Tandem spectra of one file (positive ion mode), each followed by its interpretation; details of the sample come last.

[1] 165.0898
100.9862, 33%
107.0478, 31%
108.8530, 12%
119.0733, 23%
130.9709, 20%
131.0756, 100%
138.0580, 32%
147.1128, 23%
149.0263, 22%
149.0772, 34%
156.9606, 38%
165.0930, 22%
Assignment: Best ion formula, uncertain: C10H13O2+. This ion alone may not settle the call. Much of the strong signal is not assigned to this ion. Elutes at 122 s.

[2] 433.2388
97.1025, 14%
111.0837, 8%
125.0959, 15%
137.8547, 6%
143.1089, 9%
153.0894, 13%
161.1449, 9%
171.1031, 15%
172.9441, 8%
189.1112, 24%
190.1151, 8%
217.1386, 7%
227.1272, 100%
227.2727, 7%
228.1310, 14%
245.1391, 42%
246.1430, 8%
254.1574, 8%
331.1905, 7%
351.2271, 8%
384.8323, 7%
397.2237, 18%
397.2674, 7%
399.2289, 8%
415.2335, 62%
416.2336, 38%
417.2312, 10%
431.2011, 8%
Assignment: Best ion formula, uncertain: C21H37O9+. Elutes at 268 s.
Peaks:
  97.1025: C7H13+
  125.0959: C8H13O+
  153.0894: C9H13O2+
  189.1112: C9H17O4+
  227.1272: C12H19O4+
  245.1391: C12H21O5+
  331.1905: C20H27O4+
  397.2237: C21H33O7+
  415.2335: C21H35O8+

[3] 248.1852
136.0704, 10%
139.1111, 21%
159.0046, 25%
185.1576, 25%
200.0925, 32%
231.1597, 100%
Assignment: Best ion formula, uncertain: C12H26NO4+. This ion alone may not settle the call. Elutes at 291 s.
Peaks:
  139.1111: C9H15O+
  231.1597: C12H23O4+

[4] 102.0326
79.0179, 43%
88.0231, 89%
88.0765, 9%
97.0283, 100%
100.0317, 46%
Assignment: Unknown. Elutes at 395 s.

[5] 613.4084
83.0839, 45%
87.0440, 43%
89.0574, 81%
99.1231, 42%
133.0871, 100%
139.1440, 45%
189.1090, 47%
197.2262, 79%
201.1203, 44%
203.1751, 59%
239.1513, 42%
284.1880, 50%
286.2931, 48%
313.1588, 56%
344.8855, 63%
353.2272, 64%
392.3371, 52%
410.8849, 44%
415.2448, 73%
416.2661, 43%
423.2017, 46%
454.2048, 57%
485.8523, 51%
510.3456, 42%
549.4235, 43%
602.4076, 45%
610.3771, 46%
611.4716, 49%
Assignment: Best ion formula, uncertain: C35H58NaO7+. This ion alone may not settle the call. Much of the strong signal is not assigned to this ion. Elutes at 451 s.

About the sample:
Organism: Homo sapiens
MS platform: maXis
Sample metadata: clinical group: healthy; time: week 0.5; method: C18 positive ESI, maXis Q-TOF; material: skin swab, Foot; treatment: personal products before study
Data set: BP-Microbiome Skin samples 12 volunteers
